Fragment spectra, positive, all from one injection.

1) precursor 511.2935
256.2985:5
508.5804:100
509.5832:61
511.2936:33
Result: Ion formula probably C29H45NaO4P+. This ion alone may not settle the call. Some main peaks are unassigned, so the spectrum may be mixed. Retention 8.5 min.

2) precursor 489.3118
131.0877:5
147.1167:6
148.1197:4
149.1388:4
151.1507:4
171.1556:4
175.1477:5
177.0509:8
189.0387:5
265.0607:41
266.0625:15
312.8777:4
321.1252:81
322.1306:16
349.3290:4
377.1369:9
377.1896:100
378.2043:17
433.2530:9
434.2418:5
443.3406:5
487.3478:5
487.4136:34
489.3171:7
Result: Ion formula probably C29H46O4P+. Estimated probability 0.80. Retention 8.6 min.
Peak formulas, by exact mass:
489.3171 precursor
433.2530 C25H38O4P+ loss of C4H8
377.1896 C21H30O4P+ loss of C8H16
321.1252 C17H22O4P+ loss of C12H24
175.1477 C13H19+
147.1167 C11H15+

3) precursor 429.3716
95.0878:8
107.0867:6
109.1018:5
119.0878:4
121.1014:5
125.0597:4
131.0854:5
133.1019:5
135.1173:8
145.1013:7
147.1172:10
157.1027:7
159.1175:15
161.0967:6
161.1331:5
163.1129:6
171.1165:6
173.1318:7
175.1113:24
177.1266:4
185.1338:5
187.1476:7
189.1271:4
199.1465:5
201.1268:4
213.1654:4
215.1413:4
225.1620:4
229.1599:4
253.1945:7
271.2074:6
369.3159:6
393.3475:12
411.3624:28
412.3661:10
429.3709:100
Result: [M+H]+ of C29H48O2; a weak lead is CCC(CCC(C)C1CCC2C3C(=O)C=C4CC(O)CCC4(C)C3CCC12C)C(C)C or something close to it. Likely class: Steroids and steroid derivatives. Estimated probability 0.51. Retention 8.6 min.
Structure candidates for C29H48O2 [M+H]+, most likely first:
CCC(CCC(C)C1CCC2C3C(=O)C=C4CC(O)CCC4(C)C3CCC12C)C(C)C: 0.24
6alpha-hydroxystigmast-4-en-3-one, CCC(CCC(C)C1CCC2C3CC(O)C4=CC(=O)CCC4(C)C3CCC12C)C(C)C: 0.10
CCC(CCC(C)C1CCC2C3C(C=O)=C4CC(O)CCC4(C)C3CCC12C)C(C)C: 0.05
none of these: 0.61
Peak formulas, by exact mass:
429.3709 precursor
411.3624 C29H47O+ loss of H2O
369.3159 C26H41O+ loss of C3H8O
271.2074 C19H27O+ loss of C10H22O
229.1599 C16H21O+
213.1654 C16H21+
201.1268 C14H17O+
189.1271 C13H17O+
187.1476 C14H19+
185.1338 C14H17+
175.1113 C12H15O+
171.1165 C13H15+
163.1129 C11H15O+
161.1331 C12H17+
161.0967 C11H13O+
159.1175 C12H15+
157.1027 C12H13+
147.1172 C11H15+
145.1013 C11H13+
135.1173 C10H15+
133.1019 C10H13+
131.0854 C10H11+
125.0597 C7H9O2+
121.1014 C9H13+
109.1018 C8H13+
107.0867 C8H11+

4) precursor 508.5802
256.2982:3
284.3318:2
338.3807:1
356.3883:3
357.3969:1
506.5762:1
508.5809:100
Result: Ion formula probably C35H74N+. Retention 8.6 min.

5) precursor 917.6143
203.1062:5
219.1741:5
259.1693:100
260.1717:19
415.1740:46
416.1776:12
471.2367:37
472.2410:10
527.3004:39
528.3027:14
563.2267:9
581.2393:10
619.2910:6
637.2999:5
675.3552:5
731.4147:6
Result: Likely CC(C)(C)c1cc(CCC(=O)OCC(CO)(COC(=O)CCc2cc(C(C)(C)C)c(O)c(C(C)(C)C)c2)COC(=O)CCc2cc(C(C)(C)C)c(O)c(C(C)(C)C)c2)cc(C(C)(C)C)c1O (C56H84O10, [M+H]+). Estimated probability 0.73. Retention 8.7 min.
Structure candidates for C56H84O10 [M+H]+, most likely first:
CC(C)(C)c1cc(CCC(=O)OCC(CO)(COC(=O)CCc2cc(C(C)(C)C)c(O)c(C(C)(C)C)c2)COC(=O)CCc2cc(C(C)(C)C)c(O)c(C(C)(C)C)c2)cc(C(C)(C)C)c1O: 0.73
none of these: 0.27
Peak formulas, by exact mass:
731.4147 C44H59O9+ loss of C12H26O
675.3552 C40H51O9+
637.2999 C36H45O10+
619.2910 C36H43O9+
581.2393 C32H37O10+
563.2267 C32H35O9+
527.3004 C31H43O7+
415.1740 C23H27O7+
259.1693 C17H23O2+
219.1741 C15H23O+ from *Cc1cc(C(C)(C)C)c(O)c(C(C)(C)C)c1
203.1062 C13H15O2+

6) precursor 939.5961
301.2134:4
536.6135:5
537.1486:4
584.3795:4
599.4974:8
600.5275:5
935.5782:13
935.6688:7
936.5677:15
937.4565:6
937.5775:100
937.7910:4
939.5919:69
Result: Ion formula probably C56H84NaO10+. This ion alone may not settle the call. Retention 8.7 min.

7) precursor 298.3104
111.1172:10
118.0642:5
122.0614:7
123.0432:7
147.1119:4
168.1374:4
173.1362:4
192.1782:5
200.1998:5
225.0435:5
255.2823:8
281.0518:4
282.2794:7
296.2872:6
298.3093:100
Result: Composition C19H40NO+; not identified further. Retention 8.6 min.

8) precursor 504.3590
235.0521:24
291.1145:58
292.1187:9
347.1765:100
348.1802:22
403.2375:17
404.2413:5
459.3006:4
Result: [M+NH4]+ of C30H47O3P; best candidate, uncertain: bis(2,4-ditert-butylphenyl) ethyl phosphite, CCOP(Oc1ccc(C(C)(C)C)cc1C(C)(C)C)Oc1ccc(C(C)(C)C)cc1C(C)(C)C. This scan alone may not settle the call. Estimated probability 0.58. Retention 8.5 min.
Structure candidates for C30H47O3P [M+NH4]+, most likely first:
bis(2,4-ditert-butylphenyl) ethyl phosphite, CCOP(Oc1ccc(C(C)(C)C)cc1C(C)(C)C)Oc1ccc(C(C)(C)C)cc1C(C)(C)C: 0.58
none of these: 0.42
Peak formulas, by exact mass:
347.1765 C20H28O3P+ loss of C10H23N
291.1145 C16H20O3P+
235.0521 C12H12O3P+

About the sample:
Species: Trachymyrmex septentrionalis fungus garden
Mass spectrometer: maXis
Material: fungus garden
Extract: dichloromethane:methanol 2:1
Method: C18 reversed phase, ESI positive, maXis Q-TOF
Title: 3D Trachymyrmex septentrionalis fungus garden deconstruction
